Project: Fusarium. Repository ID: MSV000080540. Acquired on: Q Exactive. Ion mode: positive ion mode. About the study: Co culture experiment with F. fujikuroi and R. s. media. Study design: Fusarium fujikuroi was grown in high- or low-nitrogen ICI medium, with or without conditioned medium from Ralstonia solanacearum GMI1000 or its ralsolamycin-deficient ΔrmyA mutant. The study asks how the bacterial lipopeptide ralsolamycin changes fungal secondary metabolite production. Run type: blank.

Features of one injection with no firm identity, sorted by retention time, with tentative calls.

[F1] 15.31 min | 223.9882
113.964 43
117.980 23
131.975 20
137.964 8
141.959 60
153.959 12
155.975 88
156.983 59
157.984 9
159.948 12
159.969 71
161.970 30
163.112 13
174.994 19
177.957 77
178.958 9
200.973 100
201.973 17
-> Likely inorganic or metal-containing ion. (p = 0.80)

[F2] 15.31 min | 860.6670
71.087 85 C5H11+
73.066 27 C4H9O+
81.071 10 C6H9+
83.086 14 C6H11+
85.102 69 C6H13+
87.045 14 C4H7O2+
89.061 100 C4H9O2+
95.086 10 C7H11+
97.102 10 C7H13+
99.118 9 C7H15+
117.091 14 C6H13O2+
120.967 10
133.086 30 C6H13O3+
309.279 45 C20H37O2+
311.295 10 C20H39O2+
313.273 13
678.672 30
679.678 43
-> Tentative composition C44H94NO14+. The call may need more than this one scan. (p = 0.61)

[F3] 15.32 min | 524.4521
57.071 27 C4H9+
59.050 13 C3H7O+
69.071 4 C5H9+
71.087 37 C5H11+
73.029 11 C3H5O2+
73.066 11 C4H9O+
85.102 26 C6H13+
86.061 13
87.045 12 C4H7O2+
89.061 100
97.102 4
99.118 4
100.113 20
131.107 5 C7H15O2+
133.086 12
385.276 8
439.841 5
495.834 8
-> [M+NH4]+ of C28H58O7; a weak lead is CCCCCCCCCCCCCCCCOCCOCCOCCOCCOCCOCCO or something close to it. (p = 0.52).
Chance of each structure for C28H58O7 [M+NH4]+: CCCCCCCCCCCCCCCCOCCOCCOCCOCCOCCOCCO (0.16) | CCCCCCCCCCCCCCOCC(C)OCC(C)OCCOCCOCCOCCO (0.06) | CCCCCCCCCCCCOCC(C)OCC(C)OCC(C)OCC(C)OCCOCCO (0.05) | CCCCCCCCCCCCCOCC(C)OCC(C)OCC(C)OCCOCCOCCO (0.03) | other (0.70)

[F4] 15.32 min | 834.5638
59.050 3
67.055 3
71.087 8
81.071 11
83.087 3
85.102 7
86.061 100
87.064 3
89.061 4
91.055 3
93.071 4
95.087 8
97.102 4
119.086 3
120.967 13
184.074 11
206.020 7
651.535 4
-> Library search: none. No formula scored well. Low-mass fragments fit 95.087 C7H11+, 86.061 C4H8NO+, 85.102 C6H13+, 81.071 C6H9+.

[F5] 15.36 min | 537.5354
57.071 8 C4H9+
59.050 4 C3H7O+
71.087 14 C5H11+
73.029 10 C3H5O2+
85.102 9 C6H13+
87.045 3
89.061 13
117.091 2
121.065 2
133.086 6
281.296 22 C18H37N2+
282.279 100 C18H36NO+
283.283 19
299.306 22 C18H39N2O+
300.310 5
336.803 2
381.800 3
426.798 4
-> [M+H]+ of C34H68N2O2; a weak lead is N-[2-(hexadecanoylamino)ethyl]hexadecanamide, CCCCCCCCCCCCCCCC(=O)NCCNC(=O)CCCCCCCCCCCCCCC or something close to it. (p = 0.62).
Chance of each structure for C34H68N2O2 [M+H]+: N-[2-(hexadecanoylamino)ethyl]hexadecanamide, CCCCCCCCCCCCCCCC(=O)NCCNC(=O)CCCCCCCCCCCCCCC (0.62) | other (0.38)

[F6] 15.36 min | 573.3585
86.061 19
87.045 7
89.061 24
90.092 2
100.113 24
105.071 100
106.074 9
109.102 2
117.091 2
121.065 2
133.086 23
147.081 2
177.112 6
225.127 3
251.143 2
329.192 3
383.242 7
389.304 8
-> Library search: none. No formula scored well. Low-mass fragments fit 133.086 C6H13O3+, 105.071 C8H9+, 100.113 C6H14N+, 89.061 C4H9O2+, 87.045 C4H7O2+, 86.061 C4H8NO+. Commonly read as 133.086 (polyethylene glycol unit), 89.061 (polyethylene glycol unit), though other structures fit.

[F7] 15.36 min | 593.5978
59.050 2
69.071 1
71.087 2
73.029 12 C3H5O2+
81.071 1
87.045 4
89.061 19
100.113 1
105.071 18 C8H9+
115.076 1
133.086 10
185.190 1
309.327 22 C20H41N2+
310.310 100 C20H40NO+
311.314 26
327.337 19 C20H43N2O+
328.340 5
578.466 1
-> [M+H]+ of C38H76N2O2; a weak lead is CCCCCCCCCCCCCCCCCC(=O)NCCNC(=O)CCCCCCCCCCCCCCCCC or something close to it. (p = 0.61).
Chance of each structure for C38H76N2O2 [M+H]+: CCCCCCCCCCCCCCCCCC(=O)NCCNC(=O)CCCCCCCCCCCCCCCCC (0.61) | other (0.39)

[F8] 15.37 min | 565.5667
57.071 6
59.050 5 C3H7O+
71.087 9 C5H11+
85.102 6 C6H13+
89.061 21
105.071 6 C8H9+
119.086 8 C9H11+
133.087 7
264.269 5 C18H34N+
281.295 20 C18H37N2+
282.279 100 C18H36NO+
283.283 19
299.306 24 C18H39N2O+
300.310 5
309.327 21 C20H41N2+
310.310 92 C20H40NO+
311.313 23
327.338 19 C20H43N2O+
-> [M+H]+ of C36H72N2O2; probably N-[2-(hexadecanoylamino)ethyl]octadecanamide, CCCCCCCCCCCCCCCCCC(=O)NCCNC(=O)CCCCCCCCCCCCCCC or a near isomer. (p = 0.72).
Chance of each structure for C36H72N2O2 [M+H]+: N-[2-(hexadecanoylamino)ethyl]octadecanamide, CCCCCCCCCCCCCCCCCC(=O)NCCNC(=O)CCCCCCCCCCCCCCC (0.72) | other (0.28)

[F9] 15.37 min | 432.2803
57.071 3
69.071 1
71.087 4 C5H11+
73.029 2
85.102 1
87.045 11 C4H7O2+
89.061 100 C4H9O2+
90.064 2
98.985 3
100.113 8
123.118 2
133.086 55 C6H13O3+
134.090 2
134.118 1
141.126 1
177.113 11 C8H17O4+
311.295 8
312.299 3
-> Tentatively Nonaethylene glycol, OCCOCCOCCOCCOCCOCCOCCOCCOCCO (C18H38O10, [M+NH4]+). (p = 0.67).
Chance of each structure for C18H38O10 [M+NH4]+: Nonaethylene glycol, OCCOCCOCCOCCOCCOCCOCCOCCOCCO (0.67) | other (0.33)

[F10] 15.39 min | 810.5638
57.071 11
59.050 9 C3H7O+
67.055 6 C5H7+
69.071 12 C5H9+
71.087 16 C5H11+
73.029 8 C3H5O2+
81.071 9 C6H9+
83.086 14 C6H11+
85.102 11 C6H13+
86.061 100 C4H8NO+
87.045 11 C4H7O2+
95.086 12 C7H11+
97.102 12 C7H13+
109.102 6 C8H13+
146.982 9
184.074 29 C5H15NO4P+
264.269 27 C18H34N+
341.307 9 C21H41O3+
-> Tentative composition C45H81NO9P+. This ion alone may not settle the call. (p = 0.84)

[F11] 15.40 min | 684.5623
57.071 76 C4H9+
59.050 51 C3H7O+
69.071 8 C5H9+
71.087 100 C5H11+
73.066 8 C4H9O+
83.087 8 C6H11+
85.102 71 C6H13+
87.045 16 C4H7O2+
89.061 86
91.059 7
97.102 20 C7H13+
99.118 10 C7H15+
105.071 8 C8H9+
111.118 7 C8H15+
117.091 22 C6H13O2+
118.123 17
133.087 25
359.029 17
-> C36H78NO10+; most likely C36H74O10 as [M+NH4]+. No structure assigned. Class: Organooxygen compounds. (p = 0.97).
Chance of each structure for C36H74O10 [M+NH4]+: CCCCCCCCCCCCOCC(C)OCC(C)OCC(C)OCC(C)OCC(C)OCC(C)OCCOCCOCCO (0.23) | CCCCCCCCCCCCCCCCCCOCCOCCOCCOCCOCCOCCOCCOCCOCCO (0.06) | CCCCCCCCCCCCCCOCC(C)OCC(C)OCC(C)OCC(C)OCCOCCOCCOCCOCCO (0.04) | other (0.67)

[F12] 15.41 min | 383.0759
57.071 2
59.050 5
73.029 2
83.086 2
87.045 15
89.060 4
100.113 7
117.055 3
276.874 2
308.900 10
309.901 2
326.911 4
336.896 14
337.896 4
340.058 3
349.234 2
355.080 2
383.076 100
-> Tentative composition C20H15O8+. A better scan would help confirm this.

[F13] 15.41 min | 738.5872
57.071 6 C4H9+
59.050 17 C3H7O+
69.071 13 C5H9+
71.086 12 C5H11+
73.029 6 C3H5O2+
81.071 15 C6H9+
87.045 10 C4H7O2+
89.060 13
108.081 5 C7H10N+
109.102 6 C8H13+
120.967 6
133.102 11 C10H13+
184.074 11 C9H12O4+•
276.269 100 C19H34N+
277.272 17
294.280 6 C19H36NO+
313.273 11 C19H37O3+
599.500 11
-> Likely the lipid HexCer 37:3;O2 (C43H79NO8, [M+H]+). (p = 0.86)

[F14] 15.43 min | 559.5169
57.071 10 C4H9+
71.086 10 C5H11+
73.029 37 C3H5O2+
85.102 5 C6H13+
87.045 9 C4H7O2+
89.061 20
90.092 9 C4H12NO+
100.113 2
117.055 2
121.065 9 C8H9O+
133.086 14
165.091 5 C10H13O2+
177.113 3
186.222 100 C12H28N+
209.117 3
233.190 3
277.216 7 C18H29O2+
559.517 82 C34H68N2NaO2+ (precursor)
-> C34H68N2NaO2+; most likely C34H68N2O2 as [M+Na]+. No structure assigned. This ion alone may not settle the call. (p = 0.76)

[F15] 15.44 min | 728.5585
57.071 44 C4H9+
59.050 25 C3H7O+
67.055 17 C5H7+
69.071 21 C5H9+
71.087 54 C5H11+
81.071 24 C6H9+
83.086 26 C6H11+
85.102 42 C6H13+
87.045 44 C4H7O2+
89.061 90
95.086 27 C7H11+
97.102 21 C7H13+
109.102 15 C8H13+
111.117 13 C8H15+
121.102 15 C9H13+
339.290 100 C21H39O3+
340.293 19
390.277 16 C20H41NO4P+
-> Likely the lipid PE O-36:3 (C41H78NO7P, [M+H]+). (p = 0.89)

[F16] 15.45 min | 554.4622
57.071 40
59.050 15 C3H7O+
71.087 52 C5H11+
73.029 5 C3H5O2+
73.066 9 C4H9O+
84.082 9
85.102 39 C6H13+
86.061 6
87.045 57 C4H7O2+
89.061 100
97.102 5 C7H13+
100.113 13
105.070 15 C8H9+
123.118 20 C9H15+
131.107 5 C7H15O2+
133.087 22
177.112 13
376.260 15
-> [M+NH4]+ of C29H60O8; a weak lead is CCCCCCCCCCCCCCCOCCOCCOCCOCCOCCOCCOCCO or something close to it. Class: Organooxygen compounds. (p = 0.52).
Chance of each structure for C29H60O8 [M+NH4]+: CCCCCCCCCCCCOCC(C)OCC(C)OCC(C)OCCOCCOCCOCCO (0.19) | CCCCCCCCCCCCCOCC(C)OCC(C)OCCOCCOCCOCCOCCO (0.05) | CCCCCCCCCCCCOCCOCCOCCOCCOCCOCCOCCOC(C)C (0.05) | CCCCCCCCCCCCCCCOCCOCCOCCOCCOCCOCCOCCO (0.04) | other (0.67)

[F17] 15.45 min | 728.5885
109.102 9 C8H13+
111.117 8 C8H15+
117.092 7 C6H13O2+
121.102 8 C9H13+
131.107 6 C7H15O2+
133.087 6
135.117 6 C10H15+
177.113 8
257.247 5 C16H33O2+
265.252 5 C18H33O+
292.299 6 C20H38N+
322.213 5
337.274 4 C21H37O3+
339.290 100 C21H39O3+
340.293 18
365.305 6 C23H41O3+
367.320 6 C23H43O3+
390.278 15 C24H38O4+•
-> Tentative composition C38H82NO11+. The call may need more than this one scan. (p = 0.63).
Chance of each structure for C38H78O11 [M+NH4]+: CCCCCCCCCCCCCCCCCCOCCOCCOCCOCCOCCOCCOCCOCCOCCOCCO (0.21) | other (0.79)

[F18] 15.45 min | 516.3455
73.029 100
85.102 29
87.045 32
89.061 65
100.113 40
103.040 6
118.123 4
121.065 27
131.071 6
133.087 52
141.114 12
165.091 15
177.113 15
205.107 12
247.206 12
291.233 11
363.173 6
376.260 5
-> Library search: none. Ranked ion formulas (unconfirmed): C27H51NO6P+ (90% of fragment height). Top candidate: [M+H]+ of C27H50NO6P. Under C27H51NO6P+: main product ions: 291.233 C19H31O2+, 247.206 C17H27O+, 165.091 C10H13O2+, 131.071 C6H11O3+, 121.065 C8H9O+, 103.040 C4H7O3+, 100.113 C6H14N+, 87.045 C4H7O2+, 85.102 C6H13+, 73.029 C3H5O2+.

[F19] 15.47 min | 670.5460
57.071 36 C4H9+
59.050 24 C3H7O+
69.071 5 C5H9+
71.087 59 C5H11+
73.029 8 C3H5O2+
73.066 10 C4H9O+
83.087 8 C6H11+
85.102 35 C6H13+
87.045 59 C4H7O2+
89.061 100
97.102 4 C7H13+
99.118 8 C7H15+
100.112 4
117.091 9 C6H13O2+
133.087 15
134.118 9
177.112 13
283.263 3
-> [M+NH4]+ of C35H72O10; a weak lead is CCCCCCCCCCCCOCC(C)OCC(C)OCC(C)OCC(C)OCC(C)OCCOCCOCCOCCO or something close to it. (p = 0.52).
Chance of each structure for C35H72O10 [M+NH4]+: CCCCCCCCCCCCOCC(C)OCC(C)OCC(C)OCC(C)OCC(C)OCCOCCOCCOCCO (0.29) | other (0.71)

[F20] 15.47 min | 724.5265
57.071 20 C4H9+
59.050 47 C3H7O+
71.087 24 C5H11+
73.029 20 C3H5O2+
81.071 23 C6H9+
83.086 16 C6H11+
86.097 33 C5H12N+
87.045 40 C4H7O2+
89.061 34
95.086 22 C7H11+
120.967 24
164.008 26 C2H8NNaO4P+
181.134 23
209.129 85
213.160 16
322.213 100
393.285 18
421.282 19
-> Likely the lipid PE O-34:2 (C39H76NO7P, [M+Na]+). This ion alone may not settle the call. (p = 0.77)

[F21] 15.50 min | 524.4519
57.071 29
59.050 11 C3H7O+
69.071 3
71.087 38 C5H11+
73.029 9 C3H5O2+
73.066 11 C4H9O+
83.086 4 C6H11+
85.102 30 C6H13+
86.061 10
87.045 15 C4H7O2+
89.061 100
90.064 3
97.102 8 C7H13+
100.113 17
131.108 8 C7H15O2+
133.086 12
385.275 9
495.833 10
-> C28H62NO7+; most likely C28H58O7 as [M+NH4]+. No structure assigned. (p = 0.94).
Chance of each structure for C28H58O7 [M+NH4]+: CCCCCCCCCCCCOCC(C)OCC(C)OCC(C)OCC(C)OCCOCCO (0.16) | other (0.84)

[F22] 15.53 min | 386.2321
57.071 8 C4H9+
59.050 8 C3H7O+
73.029 11 C3H5O2+
87.045 18 C4H7O2+
89.061 100
95.086 4 C7H11+
100.113 13
107.050 3
131.071 4
133.086 62
163.112 26 C11H15O+
177.112 13
184.074 3
191.107 31 C12H15O2+
264.268 3
313.144 4
331.130 3
371.228 3
-> C23H32NO4+; most likely C23H28O4 as [M+NH4]+. No structure assigned. (p = 0.86).
Chance of each structure for C23H28O4 [M+NH4]+: CC(C)(C)c1cc(C=O)cc(Cc2cc(C=O)cc(C(C)(C)C)c2O)c1O (0.10) | CC(C)(C)c1cc(Cc2cc(C=O)c(O)c(C(C)(C)C)c2)cc(C=O)c1O (0.05) | other (0.85)

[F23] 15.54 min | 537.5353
57.071 6 C4H9+
59.050 4 C3H7O+
71.087 10 C5H11+
73.029 5 C3H5O2+
85.102 6 C6H13+
87.081 2
89.061 7
103.076 2
133.086 2
281.295 21 C18H37N2+
282.279 100 C18H36NO+
283.283 20
299.306 23 C18H39N2O+
300.309 5
363.790 2
381.801 3
408.787 2
426.798 4
-> [M+H]+ of C34H68N2O2; a weak lead is N-[2-(hexadecanoylamino)ethyl]hexadecanamide, CCCCCCCCCCCCCCCC(=O)NCCNC(=O)CCCCCCCCCCCCCCC or something close to it. (p = 0.63).
Chance of each structure for C34H68N2O2 [M+H]+: N-[2-(hexadecanoylamino)ethyl]hexadecanamide, CCCCCCCCCCCCCCCC(=O)NCCNC(=O)CCCCCCCCCCCCCCC (0.63) | other (0.37)

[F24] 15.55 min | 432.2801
57.071 5 C4H9+
59.050 2
71.087 4 C5H11+
73.029 3
85.102 2
87.045 9 C4H7O2+
89.061 100 C4H9O2+ (*CCOCCO)
90.064 4
98.985 2
100.113 5
123.117 1
133.087 54 C6H13O3+ (*CCOCCOCCO)
134.090 3
177.113 12 C8H17O4+ (*CCOCCOCCOCCO)
311.294 7
312.298 2
391.038 2
415.252 1
-> [M+NH4]+ of C18H38O10, probably Nonaethylene glycol, OCCOCCOCCOCCOCCOCCOCCOCCOCCO. Class: Organooxygen compounds. (p = 0.86).
Chance of each structure for C18H38O10 [M+NH4]+: Nonaethylene glycol, OCCOCCOCCOCCOCCOCCOCCOCCOCCO (0.86) | other (0.14)

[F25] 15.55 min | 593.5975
57.071 2
59.050 3
69.071 1
71.087 2
73.029 11 C3H5O2+
73.066 3
85.102 2
87.045 3
89.061 13
105.071 9 C8H9+
120.967 4
133.086 5
276.269 3
309.327 21 C20H41N2+
310.310 100 C20H40NO+
311.314 20
327.338 22 C20H43N2O+
328.340 5
-> [M+H]+ of C38H76N2O2; probably CCCCCCCCCCCCCCCCCC(=O)NCCNC(=O)CCCCCCCCCCCCCCCCC or a near isomer. Class: Fatty Acyls. (p = 0.73).
Chance of each structure for C38H76N2O2 [M+H]+: CCCCCCCCCCCCCCCCCC(=O)NCCNC(=O)CCCCCCCCCCCCCCCCC (0.73) | other (0.27)
